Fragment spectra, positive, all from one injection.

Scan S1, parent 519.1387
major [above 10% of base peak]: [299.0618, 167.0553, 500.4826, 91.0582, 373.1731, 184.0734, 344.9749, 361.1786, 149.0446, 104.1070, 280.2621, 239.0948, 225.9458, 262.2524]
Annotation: Reads as metal adduct ion. Estimated probability 0.80. Elutes at 33.2 min.

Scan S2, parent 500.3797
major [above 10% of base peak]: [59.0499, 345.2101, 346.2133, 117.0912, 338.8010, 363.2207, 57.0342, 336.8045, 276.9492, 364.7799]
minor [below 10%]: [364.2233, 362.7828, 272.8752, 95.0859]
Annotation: Likely PPG (8), CC(O)COC(C)COC(C)COC(C)COC(C)COC(C)COC(C)COC(C)CO (C24H50O9, [M+NH4]+). Elutes at 33.3 min.

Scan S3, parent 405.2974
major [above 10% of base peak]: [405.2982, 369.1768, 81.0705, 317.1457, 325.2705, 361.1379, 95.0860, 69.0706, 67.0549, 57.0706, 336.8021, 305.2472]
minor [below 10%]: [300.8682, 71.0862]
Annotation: Low-mass fragments fit 95.0860 C7H11+, 81.0705 C6H9+, 71.0862 C5H11+, 69.0706 C5H9+, 67.0549 C5H7+, 57.0706 C4H9+. Elutes at 33.3 min.

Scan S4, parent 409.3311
major [above 10% of base peak]: [101.0601 [C5H9O2+], 95.0859 [C7H11+], 81.0704 [C6H9+], 299.2729, 317.2843 [C22H37O+], 81.0190 [CH5O4+], 121.1013 [C9H13+], 135.1169 [C10H15+], 109.1015 [C8H13+], 67.0550 [C5H7+], 173.1326 [C13H17+], 57.0707 [C4H9+], 59.0499 [C3H7O+], 83.0861 [C6H11+]]
Annotation: Likely formula C25H44O4 ([M+H]+, ion C25H45O4+). Estimated probability 0.88. Elutes at 33.3 min.

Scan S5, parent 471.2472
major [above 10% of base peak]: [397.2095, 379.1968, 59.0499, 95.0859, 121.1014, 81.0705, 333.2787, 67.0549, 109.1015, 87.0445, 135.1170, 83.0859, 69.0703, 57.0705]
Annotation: Low-mass fragments fit 135.1170 C10H15+, 121.1014 C9H13+, 109.1015 C8H13+, 95.0859 C7H11+, 87.0445 C4H7O2+, 83.0859 C6H11+, 81.0705 C6H9+, 69.0703 C5H9+, 67.0549 C5H7+, 57.0705 C4H9+. Elutes at 33.3 min.

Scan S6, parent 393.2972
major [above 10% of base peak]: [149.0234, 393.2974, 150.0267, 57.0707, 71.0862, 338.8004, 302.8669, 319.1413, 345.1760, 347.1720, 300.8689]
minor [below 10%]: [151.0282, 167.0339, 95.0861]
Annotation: Likely formula C22H42O4 ([M+Na]+, ion C22H42NaO4+). Elutes at 33.3 min.

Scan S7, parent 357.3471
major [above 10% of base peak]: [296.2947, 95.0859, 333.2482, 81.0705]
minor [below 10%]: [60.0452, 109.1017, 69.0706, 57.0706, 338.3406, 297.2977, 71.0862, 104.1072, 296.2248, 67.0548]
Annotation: Low-mass fragments fit 109.1017 C8H13+, 104.1072 C5H14NO+, 95.0859 C7H11+, 81.0705 C6H9+, 71.0862 C5H11+, 69.0706 C5H9+, 67.0548 C5H7+, 57.0706 C4H9+. Tentative formulas, best first: C21H45N2O2+, score 0.46. Elutes at 33.3 min.

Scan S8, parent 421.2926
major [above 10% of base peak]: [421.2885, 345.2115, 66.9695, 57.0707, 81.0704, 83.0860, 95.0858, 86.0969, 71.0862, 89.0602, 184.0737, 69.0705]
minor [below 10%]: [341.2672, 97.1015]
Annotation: Low-mass fragments fit 97.1015 C7H13+, 95.0858 C7H11+, 89.0602 C4H9O2+, 86.0969 C5H12N+, 83.0860 C6H11+, 81.0704 C6H9+, 71.0862 C5H11+, 69.0705 C5H9+. Commonly read as 89.0602 (polyethylene glycol unit), though other structures fit. Elutes at 33.3 min.

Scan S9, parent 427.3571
major [above 10% of base peak]: [427.3571 [precursor], 221.1535 [C14H21O2+]]
minor [below 10%]: [175.1480 [C13H19+], 247.1695 [C16H23O2+], 229.1588 [C16H21O+], 59.0499 [C3H7O+], 121.0648 [C8H9O+], 149.0961 [C10H13O+], 95.0859 [C7H11+], 222.1570, 101.0600 [C5H9O2+], 275.2010 [C18H27O2+], 69.0705 [C5H9+], 109.1013 [C8H13+]]
Annotation: Likely formula C29H46O2 ([M+H]+, ion C29H47O2+). Estimated probability 0.85. Elutes at 33.4 min.

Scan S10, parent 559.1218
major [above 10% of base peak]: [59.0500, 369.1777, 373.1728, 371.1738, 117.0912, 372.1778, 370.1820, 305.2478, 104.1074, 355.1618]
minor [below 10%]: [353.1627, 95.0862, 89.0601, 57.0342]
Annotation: Low-mass fragments fit 117.0912 C6H13O2+, 104.1074 C5H14NO+, 95.0862 C7H11+, 89.0601 C4H9O2+, 57.0342 C3H5O+. Elutes at 33.4 min.

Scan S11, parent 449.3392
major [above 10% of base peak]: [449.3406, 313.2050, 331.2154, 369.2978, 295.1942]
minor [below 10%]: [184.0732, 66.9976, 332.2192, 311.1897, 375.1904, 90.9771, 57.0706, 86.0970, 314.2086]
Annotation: Composition C29H46NaO2+; not identified further. This ion alone may not settle the call. Elutes at 33.5 min.

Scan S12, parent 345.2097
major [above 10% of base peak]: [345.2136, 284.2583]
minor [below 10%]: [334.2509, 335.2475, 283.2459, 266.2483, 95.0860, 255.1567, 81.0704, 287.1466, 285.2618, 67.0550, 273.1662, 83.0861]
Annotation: Low-mass fragments fit 95.0860 C7H11+, 83.0861 C6H11+, 81.0704 C6H9+, 67.0550 C5H7+. Elutes at 33.5 min.

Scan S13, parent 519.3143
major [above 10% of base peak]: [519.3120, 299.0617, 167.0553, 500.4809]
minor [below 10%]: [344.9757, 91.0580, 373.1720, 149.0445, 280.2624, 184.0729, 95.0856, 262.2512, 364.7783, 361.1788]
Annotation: Reads as siloxane background ion. A better scan would help confirm this. Estimated probability 0.93. Elutes at 33.5 min.

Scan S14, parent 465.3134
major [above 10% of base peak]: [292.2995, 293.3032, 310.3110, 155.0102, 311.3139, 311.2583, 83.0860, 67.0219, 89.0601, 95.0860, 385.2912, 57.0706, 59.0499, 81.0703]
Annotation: Tentative composition C29H46KO2+. This ion alone may not settle the call. Some main peaks are unassigned, so the spectrum may be mixed. Elutes at 33.5 min.

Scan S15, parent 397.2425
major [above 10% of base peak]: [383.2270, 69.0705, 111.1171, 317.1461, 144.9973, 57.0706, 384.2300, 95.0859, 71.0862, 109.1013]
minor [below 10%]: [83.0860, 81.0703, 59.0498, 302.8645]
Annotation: Low-mass fragments fit 111.1171 C8H15+, 109.1013 C8H13+, 95.0859 C7H11+, 83.0860 C6H11+, 81.0703 C6H9+, 71.0862 C5H11+, 69.0705 C5H9+, 59.0498 C3H7O+. Elutes at 33.5 min.

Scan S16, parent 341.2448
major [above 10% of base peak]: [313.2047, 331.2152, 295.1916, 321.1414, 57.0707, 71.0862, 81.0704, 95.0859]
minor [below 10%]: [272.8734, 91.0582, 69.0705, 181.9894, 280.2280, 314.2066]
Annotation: Tentative composition C21H34NaO2+. This ion alone may not settle the call. Some main peaks are unassigned, so the spectrum may be mixed. Elutes at 33.5 min.

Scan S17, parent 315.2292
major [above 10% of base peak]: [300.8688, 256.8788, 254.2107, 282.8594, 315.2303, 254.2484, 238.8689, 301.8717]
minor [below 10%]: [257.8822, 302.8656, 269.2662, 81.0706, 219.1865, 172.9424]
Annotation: Composition C19H32NaO2+; not identified further. This ion alone may not settle the call. Some main peaks are unassigned, so the spectrum may be mixed. Elutes at 33.5 min.

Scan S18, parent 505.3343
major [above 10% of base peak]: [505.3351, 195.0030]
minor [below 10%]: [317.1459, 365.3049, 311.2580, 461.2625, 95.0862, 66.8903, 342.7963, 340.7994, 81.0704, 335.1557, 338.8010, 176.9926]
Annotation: Composition C24H50NaO9+; not identified further. This ion alone may not settle the call. Elutes at 33.5 min.

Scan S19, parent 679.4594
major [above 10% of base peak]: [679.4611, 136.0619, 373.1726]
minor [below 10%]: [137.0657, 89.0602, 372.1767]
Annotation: Composition C33H68NaO12+; not identified further. This ion alone may not settle the call. Elutes at 33.5 min.

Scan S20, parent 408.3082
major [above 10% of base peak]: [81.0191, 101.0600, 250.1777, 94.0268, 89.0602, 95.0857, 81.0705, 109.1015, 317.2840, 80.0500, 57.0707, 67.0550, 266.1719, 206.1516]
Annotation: Low-mass fragments fit 109.1015 C8H13+, 101.0600 C5H9O2+, 95.0857 C7H11+, 89.0602 C4H9O2+, 81.0705 C6H9+, 80.0500 C5H6N+, 67.0550 C5H7+. Commonly read as 89.0602 (polyethylene glycol unit), though other structures fit. Elutes at 33.5 min.

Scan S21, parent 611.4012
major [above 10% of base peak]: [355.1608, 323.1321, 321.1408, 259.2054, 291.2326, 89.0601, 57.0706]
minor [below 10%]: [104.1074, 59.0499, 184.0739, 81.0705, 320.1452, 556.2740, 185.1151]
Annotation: Low-mass fragments fit 104.1074 C5H14NO+, 89.0601 C4H9O2+, 81.0705 C6H9+, 59.0499 C3H7O+, 57.0706 C4H9+. Elutes at 33.6 min.

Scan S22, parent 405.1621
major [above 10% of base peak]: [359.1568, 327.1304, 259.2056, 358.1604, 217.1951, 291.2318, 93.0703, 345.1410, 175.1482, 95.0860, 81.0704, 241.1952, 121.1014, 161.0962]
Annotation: Neutral losses: CH2O2 to 359.1568, C2H4O2 to 345.1410. Low-mass fragments fit 121.1014 C9H13+, 95.0860 C7H11+, 93.0703 C7H9+, 81.0704 C6H9+. Elutes at 33.6 min.

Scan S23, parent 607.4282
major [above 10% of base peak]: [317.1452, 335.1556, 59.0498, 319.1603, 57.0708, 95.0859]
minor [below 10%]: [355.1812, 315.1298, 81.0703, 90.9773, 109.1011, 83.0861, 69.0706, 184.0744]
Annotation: Low-mass fragments fit 109.1011 C8H13+, 95.0859 C7H11+, 83.0861 C6H11+, 81.0703 C6H9+, 69.0706 C5H9+, 59.0498 C3H7O+. Elutes at 33.6 min.

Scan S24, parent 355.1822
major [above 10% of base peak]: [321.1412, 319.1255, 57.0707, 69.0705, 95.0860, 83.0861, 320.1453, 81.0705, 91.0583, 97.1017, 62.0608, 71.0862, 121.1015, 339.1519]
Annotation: Neutral losses: H2O + NH3 to 320.1453. Low-mass fragments fit 121.1015 C9H13+, 97.1017 C7H13+, 95.0860 C7H11+, 83.0861 C6H11+, 81.0705 C6H9+, 71.0862 C5H11+, 69.0705 C5H9+, 62.0608 C2H8NO+. Elutes at 33.6 min.

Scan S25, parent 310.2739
major [above 10% of base peak]: [81.0705 [C6H9+], 95.0859 [C7H11+], 59.0500 [C3H7O+], 121.1013 [C9H13+], 67.0549 [C5H7+], 181.0859, 135.1168 [C10H15+], 109.1014 [C8H13+], 149.0963 [C10H13O+], 93.0704 [C7H9+], 107.0858 [C8H11+], 69.0706 [C5H9+], 243.2112 [C18H27+], 107.0495 [C7H7O+]]
Annotation: A weak lead: FA 18:3 methyl ester, C19H32O2, [M+NH4]+. Estimated probability 0.57. Elutes at 33.6 min.

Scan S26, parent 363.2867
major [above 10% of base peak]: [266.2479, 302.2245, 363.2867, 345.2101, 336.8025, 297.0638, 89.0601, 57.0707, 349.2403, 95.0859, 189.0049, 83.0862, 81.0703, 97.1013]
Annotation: Low-mass fragments fit 97.1013 C7H13+, 95.0859 C7H11+, 89.0601 C4H9O2+, 83.0862 C6H11+, 81.0703 C6H9+. Commonly read as 89.0601 (polyethylene glycol unit), though other structures fit. Elutes at 33.6 min.

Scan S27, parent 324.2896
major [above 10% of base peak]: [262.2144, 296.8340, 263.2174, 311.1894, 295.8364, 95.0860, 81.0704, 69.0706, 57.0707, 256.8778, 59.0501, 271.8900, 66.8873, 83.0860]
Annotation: Tentative composition C20H38NO2+. Elutes at 33.6 min.

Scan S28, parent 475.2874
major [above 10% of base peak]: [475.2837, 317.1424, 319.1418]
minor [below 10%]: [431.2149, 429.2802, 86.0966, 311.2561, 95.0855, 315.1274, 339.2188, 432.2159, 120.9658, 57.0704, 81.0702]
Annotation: Low-mass fragments fit 95.0855 C7H11+, 86.0966 C5H12N+, 81.0702 C6H9+, 57.0704 C4H9+. Elutes at 33.6 min.

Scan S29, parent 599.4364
major [above 10% of base peak]: [59.0499 [C3H7O+], 101.0601 [C5H9O2+], 117.0912 [C6H13O2+], 89.0601 [C4H9O2+], 345.2102, 146.9819]
minor [below 10%]: [57.0343 [C3H5O+], 184.0737, 115.0756 [C6H11O2+], 371.1929 [C15H31O10+], 104.1072, 363.2212, 57.0705, 333.2488]
Annotation: Tentatively CC(O)COC(C)COC(C)COC(C)COC(C)COCC(C)OCC(C)OCC(C)OCC(C)OCC(C)O or a related isomer (C30H62O11, [M+H]+). Class: Organooxygen compounds. Estimated probability 0.52. Elutes at 33.7 min.
Chance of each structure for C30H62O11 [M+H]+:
- PPG (10), CC(O)COC(C)COC(C)COC(C)COC(C)COC(C)COC(C)COC(C)COC(C)COC(C)CO: 0.30
- CC(O)COC(C)COC(C)COC(C)COC(C)COCC(C)OCC(C)OCC(C)OCC(C)OCC(C)O: 0.13
- other: 0.57

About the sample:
Species: Bathymodiolus azoricus
Instrument: Q Exactive
Study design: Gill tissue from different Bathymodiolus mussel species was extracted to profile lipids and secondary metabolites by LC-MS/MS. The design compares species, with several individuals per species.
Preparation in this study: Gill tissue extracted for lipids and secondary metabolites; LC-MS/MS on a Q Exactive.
This injection: material: gill tissue
Dataset: Bathymodiolus comp
